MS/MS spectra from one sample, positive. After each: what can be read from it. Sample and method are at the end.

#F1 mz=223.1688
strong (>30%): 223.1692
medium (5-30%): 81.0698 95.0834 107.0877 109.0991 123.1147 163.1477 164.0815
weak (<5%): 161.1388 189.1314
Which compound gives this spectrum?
Ion formula probably C14H23O2+. RT 2.1 min.

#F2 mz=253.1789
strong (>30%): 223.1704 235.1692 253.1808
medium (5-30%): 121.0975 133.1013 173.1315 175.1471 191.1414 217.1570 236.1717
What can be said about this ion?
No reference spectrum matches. Formula: undetermined. Neutral losses: 2 H2O to 217.1570. RT 2.1 min.

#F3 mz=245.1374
strong (>30%): 121.1004 [C9H13+ loss of C3H8O5] 163.1107 [C11H15O+ loss of CH6O4] 191.1064 [C12H15O2+ loss of 3 H2O] 209.1161 [C12H17O3+ loss of 2 H2O] 227.1256
medium (5-30%): 122.1049 149.0958 [C10H13O+ loss of C2H8O4] 181.1209 [C11H17O2+ loss of CH2O2 + H2O] 192.1078 228.1288
Identity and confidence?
C12H21O5+; most likely C12H20O5 as [M+H]+. No structure assigned. RT 2.1 min.

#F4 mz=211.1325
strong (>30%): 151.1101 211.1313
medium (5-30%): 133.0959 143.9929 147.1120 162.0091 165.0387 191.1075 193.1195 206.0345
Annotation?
Ion formula C12H19O3+; adduct and structure open. RT 2.0 min.

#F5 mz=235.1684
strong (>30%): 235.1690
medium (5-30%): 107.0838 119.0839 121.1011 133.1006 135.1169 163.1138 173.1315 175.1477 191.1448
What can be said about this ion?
Ion formula C15H23O2+; adduct and structure open. RT 2.1 min.

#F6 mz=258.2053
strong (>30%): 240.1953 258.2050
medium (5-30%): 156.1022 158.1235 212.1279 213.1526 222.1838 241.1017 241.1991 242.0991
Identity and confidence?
Ion formula probably C14H28NO3+. RT 2.1 min.

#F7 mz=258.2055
strong (>30%): 258.2047 [precursor]
medium (5-30%): 222.1856 240.1956 [C14H26NO2+ loss of H2O]
weak (<5%): 145.1093 147.1183 223.1893 228.9749 240.1507 241.1978 242.2065
What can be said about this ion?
Ion formula probably C14H28NO3+. This scan alone may not settle the call. RT 2.1 min.

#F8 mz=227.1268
strong (>30%): 121.0996 [C9H13+ loss of C3H6O4] 163.1098 191.1073 227.1272 [precursor]
medium (5-30%): 135.1121 149.0979 167.1050 [C10H15O2+ loss of C2H4O2] 181.1202 182.1251 209.1160 [C12H17O3+ loss of H2O]
What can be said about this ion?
Tentatively 12-hydroxyjasmonic acid, O=C(O)CC1CCC(=O)C1CC=CCCO or a related isomer (C12H18O4, [M+H]+). This scan alone may not settle the call. RT 2.1 min.
Ranked candidates for C12H18O4 [M+H]+: 0.42 12-hydroxyjasmonic acid, O=C(O)CC1CCC(=O)C1CC=CCCO; 0.03 4'-hydroxyjasmonic acid, CC(O)C=CCC1C(=O)CCC1CC(=O)O; 0.55 something else

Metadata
Organism: Mus musculus
Mass spectrometer: maXis
Sample metadata: material: feces; treatment: poly I:C, no Streptococcus
Study: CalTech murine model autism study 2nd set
